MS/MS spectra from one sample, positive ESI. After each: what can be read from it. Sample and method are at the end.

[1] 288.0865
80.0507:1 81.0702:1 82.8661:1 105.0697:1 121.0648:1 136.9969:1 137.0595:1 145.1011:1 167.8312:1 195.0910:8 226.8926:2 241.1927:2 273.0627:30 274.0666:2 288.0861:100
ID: Unassigned. RT = 3.5 min

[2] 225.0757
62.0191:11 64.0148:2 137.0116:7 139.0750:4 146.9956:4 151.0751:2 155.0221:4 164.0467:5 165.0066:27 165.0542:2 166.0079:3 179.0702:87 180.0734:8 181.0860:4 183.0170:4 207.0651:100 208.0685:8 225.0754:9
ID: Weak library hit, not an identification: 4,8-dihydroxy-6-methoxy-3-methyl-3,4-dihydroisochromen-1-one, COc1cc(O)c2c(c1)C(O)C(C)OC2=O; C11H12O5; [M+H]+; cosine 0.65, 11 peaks. RT = 1.4 min

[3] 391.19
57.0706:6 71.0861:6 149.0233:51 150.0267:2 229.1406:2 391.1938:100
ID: By mass alone: 71.0861 C5H11+, 57.0706 C4H9+. RT = 1.2 min

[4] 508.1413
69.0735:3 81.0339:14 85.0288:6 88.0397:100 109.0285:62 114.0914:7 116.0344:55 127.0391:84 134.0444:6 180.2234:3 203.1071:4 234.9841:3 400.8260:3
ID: By mass alone: 127.0391 C6H7O3+, 116.0344 C4H6NO3+, 114.0914 C6H12NO+, 109.0285 C6H5O2+, 88.0397 C3H6NO2+, 85.0288 C4H5O2+, 81.0339 C5H5O+. RT = 3.2 min

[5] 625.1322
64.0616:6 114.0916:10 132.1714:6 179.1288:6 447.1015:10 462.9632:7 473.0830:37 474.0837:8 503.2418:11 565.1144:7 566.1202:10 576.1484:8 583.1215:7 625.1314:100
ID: By mass alone: 114.0916 C6H12NO+. RT = 3.5 min

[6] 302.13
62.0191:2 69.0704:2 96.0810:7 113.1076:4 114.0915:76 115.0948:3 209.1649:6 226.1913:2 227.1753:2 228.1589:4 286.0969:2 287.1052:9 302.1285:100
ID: By mass alone: 113.1076 C6H13N2+, 96.0810 C6H10N+. RT = 2.6 min

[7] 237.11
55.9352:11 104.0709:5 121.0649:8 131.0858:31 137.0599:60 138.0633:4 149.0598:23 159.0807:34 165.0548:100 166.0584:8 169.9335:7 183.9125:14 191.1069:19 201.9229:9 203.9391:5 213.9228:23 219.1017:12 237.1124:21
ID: By mass alone: 104.0709 C4H10NO2+. RT = 2.7 min

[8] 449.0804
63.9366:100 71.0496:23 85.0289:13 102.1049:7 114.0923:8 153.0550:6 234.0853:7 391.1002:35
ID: By mass alone: 153.0550 C8H9O3+, 114.0923 C6H12NO+, 85.0289 C4H5O2+, 71.0496 C4H7O+. RT = 1.9 min

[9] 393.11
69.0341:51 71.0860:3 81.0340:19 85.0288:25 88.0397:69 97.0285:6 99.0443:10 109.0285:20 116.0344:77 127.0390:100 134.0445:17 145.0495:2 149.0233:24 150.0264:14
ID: By mass alone: 116.0344 C4H6NO3+, 109.0285 C6H5O2+, 99.0443 C5H7O2+, 97.0285 C5H5O2+, 88.0397 C3H6NO2+, 85.0288 C4H5O2+, 81.0340 C5H5O+, 69.0341 C4H5O+. RT = 1.8 min

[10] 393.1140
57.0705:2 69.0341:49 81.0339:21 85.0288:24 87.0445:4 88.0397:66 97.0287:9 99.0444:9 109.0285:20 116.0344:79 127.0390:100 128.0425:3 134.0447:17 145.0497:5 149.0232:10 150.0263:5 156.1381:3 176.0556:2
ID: By mass alone: 116.0344 C4H6NO3+, 109.0285 C6H5O2+, 99.0444 C5H7O2+, 97.0287 C5H5O2+, 88.0397 C3H6NO2+, 85.0288 C4H5O2+, 81.0339 C5H5O+, 69.0341 C4H5O+. RT = 1.9 min

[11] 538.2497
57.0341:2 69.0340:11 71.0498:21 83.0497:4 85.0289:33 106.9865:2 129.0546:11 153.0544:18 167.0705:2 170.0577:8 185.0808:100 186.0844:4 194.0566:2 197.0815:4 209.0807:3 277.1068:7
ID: By mass alone: 85.0289 C4H5O2+, 71.0498 C4H7O+, 69.0340 C4H5O+. RT = 1.5 min

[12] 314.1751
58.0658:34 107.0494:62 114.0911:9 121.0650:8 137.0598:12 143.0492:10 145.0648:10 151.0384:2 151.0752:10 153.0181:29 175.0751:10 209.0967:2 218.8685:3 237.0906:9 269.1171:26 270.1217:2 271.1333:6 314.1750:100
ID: By mass alone: 121.0650 C8H9O+, 107.0494 C7H7O+, 58.0658 C3H8N+. RT = 1.8 min

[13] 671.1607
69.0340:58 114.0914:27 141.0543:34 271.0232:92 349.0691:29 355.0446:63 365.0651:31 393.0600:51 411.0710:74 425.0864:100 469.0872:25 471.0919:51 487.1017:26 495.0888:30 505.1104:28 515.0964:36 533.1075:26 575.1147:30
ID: By mass alone: 114.0914 C6H12NO+, 69.0340 C4H5O+. RT = 2.7 min

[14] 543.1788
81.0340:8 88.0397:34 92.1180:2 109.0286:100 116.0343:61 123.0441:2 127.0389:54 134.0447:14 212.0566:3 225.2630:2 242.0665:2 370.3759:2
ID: By mass alone: 116.0343 C4H6NO3+, 109.0286 C6H5O2+, 88.0397 C3H6NO2+, 81.0340 C5H5O+. RT = 3.2 min

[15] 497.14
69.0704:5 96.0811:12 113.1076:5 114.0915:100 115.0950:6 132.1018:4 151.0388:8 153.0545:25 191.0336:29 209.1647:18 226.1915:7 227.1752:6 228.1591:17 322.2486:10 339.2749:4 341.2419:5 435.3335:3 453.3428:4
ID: By mass alone: 114.0915 C6H12NO+, 113.1076 C6H13N2+, 96.0811 C6H10N+, 69.0704 C5H9+. RT = 2.6 min

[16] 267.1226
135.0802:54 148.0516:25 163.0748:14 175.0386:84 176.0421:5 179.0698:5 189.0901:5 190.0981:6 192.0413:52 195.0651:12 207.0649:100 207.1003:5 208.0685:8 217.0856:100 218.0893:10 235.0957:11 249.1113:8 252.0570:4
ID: Unassigned. RT = 3.3 min

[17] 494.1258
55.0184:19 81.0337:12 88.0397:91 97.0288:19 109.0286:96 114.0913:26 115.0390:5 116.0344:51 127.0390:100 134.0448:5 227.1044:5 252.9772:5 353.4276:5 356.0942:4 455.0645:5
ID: By mass alone: 116.0344 C4H6NO3+, 115.0390 C5H7O3+, 109.0286 C6H5O2+, 97.0288 C5H5O2+, 88.0397 C3H6NO2+, 81.0337 C5H5O+, 55.0184 C3H3O+. RT = 2.9 min

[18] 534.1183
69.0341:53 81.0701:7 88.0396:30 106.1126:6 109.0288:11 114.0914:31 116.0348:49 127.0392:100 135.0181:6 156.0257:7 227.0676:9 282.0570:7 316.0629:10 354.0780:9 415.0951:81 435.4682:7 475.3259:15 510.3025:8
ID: By mass alone: 127.0392 C6H7O3+, 116.0348 C4H6NO3+, 114.0914 C6H12NO+, 109.0288 C6H5O2+, 88.0396 C3H6NO2+, 81.0701 C6H9+, 69.0341 C4H5O+. RT = 3.1 min

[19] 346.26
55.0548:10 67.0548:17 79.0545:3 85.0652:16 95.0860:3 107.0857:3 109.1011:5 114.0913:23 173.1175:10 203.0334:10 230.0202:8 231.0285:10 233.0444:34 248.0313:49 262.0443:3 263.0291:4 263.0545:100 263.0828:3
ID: By mass alone: 85.0652 C5H9O+, 67.0548 C5H7+, 55.0548 C4H7+. RT = 3.3 min

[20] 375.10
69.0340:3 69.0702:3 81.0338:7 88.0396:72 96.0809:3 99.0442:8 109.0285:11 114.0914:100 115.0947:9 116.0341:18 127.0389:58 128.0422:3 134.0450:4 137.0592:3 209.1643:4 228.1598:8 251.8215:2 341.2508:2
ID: By mass alone: 116.0341 C4H6NO3+, 109.0285 C6H5O2+, 99.0442 C5H7O2+, 88.0396 C3H6NO2+, 81.0338 C5H5O+. RT = 3.1 min

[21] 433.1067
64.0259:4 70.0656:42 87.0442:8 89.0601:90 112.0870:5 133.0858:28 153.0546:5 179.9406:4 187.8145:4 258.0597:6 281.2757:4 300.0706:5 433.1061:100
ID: By mass alone: 112.0870 C5H10N3+, 89.0601 C4H9O2+, 87.0442 C4H7O2+, 70.0656 C4H8N+. Commonly read as 89.0601 (polyethylene glycol unit), 70.0656 (proline immonium), though other structures fit. RT = 1.7 min

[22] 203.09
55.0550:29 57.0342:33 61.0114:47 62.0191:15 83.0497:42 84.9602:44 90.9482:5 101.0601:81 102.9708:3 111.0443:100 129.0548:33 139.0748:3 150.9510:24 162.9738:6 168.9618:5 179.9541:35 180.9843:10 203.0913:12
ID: By mass alone: 129.0548 C6H9O3+, 111.0443 C6H7O2+, 101.0601 C5H9O2+, 83.0497 C5H7O+. RT = 1.2 min

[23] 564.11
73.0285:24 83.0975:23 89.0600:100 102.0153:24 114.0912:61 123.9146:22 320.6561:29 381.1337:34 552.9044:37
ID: By mass alone: 89.0600 C4H9O2+, 73.0285 C3H5O2+. Commonly read as 89.0600 (polyethylene glycol unit), though other structures fit. RT = 3.2 min

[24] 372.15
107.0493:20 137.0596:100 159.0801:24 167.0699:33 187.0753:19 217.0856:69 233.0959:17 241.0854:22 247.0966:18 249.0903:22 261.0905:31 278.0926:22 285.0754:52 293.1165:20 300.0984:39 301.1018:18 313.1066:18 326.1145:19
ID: Reads as calcium adduct ion (CaC14H28N4O3S+). RT = 3.0 min

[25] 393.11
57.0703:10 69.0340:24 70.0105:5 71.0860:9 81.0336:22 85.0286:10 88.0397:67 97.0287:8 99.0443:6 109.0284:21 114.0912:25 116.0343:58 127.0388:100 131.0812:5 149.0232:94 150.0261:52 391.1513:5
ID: By mass alone: 131.0812 C5H11N2O2+, 116.0343 C4H6NO3+, 99.0443 C5H7O2+, 97.0287 C5H5O2+, 88.0397 C3H6NO2+, 85.0286 C4H5O2+, 81.0336 C5H5O+, 71.0860 C5H11+, 69.0340 C4H5O+, 57.0703 C4H9+. RT = 3.1 min

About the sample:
Source: Euphorbiaceae
Instrument: Q-Exactive Plus
Study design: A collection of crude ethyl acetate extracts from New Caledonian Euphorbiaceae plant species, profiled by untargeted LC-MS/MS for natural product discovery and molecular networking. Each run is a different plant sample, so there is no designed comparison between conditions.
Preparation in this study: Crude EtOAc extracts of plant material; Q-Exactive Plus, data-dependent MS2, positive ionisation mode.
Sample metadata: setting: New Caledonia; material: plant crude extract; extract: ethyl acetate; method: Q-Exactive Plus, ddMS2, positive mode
Data set: New Caledonian Euphorbiaceae part1
Keywords: euphorbiaceae, new-caledonia
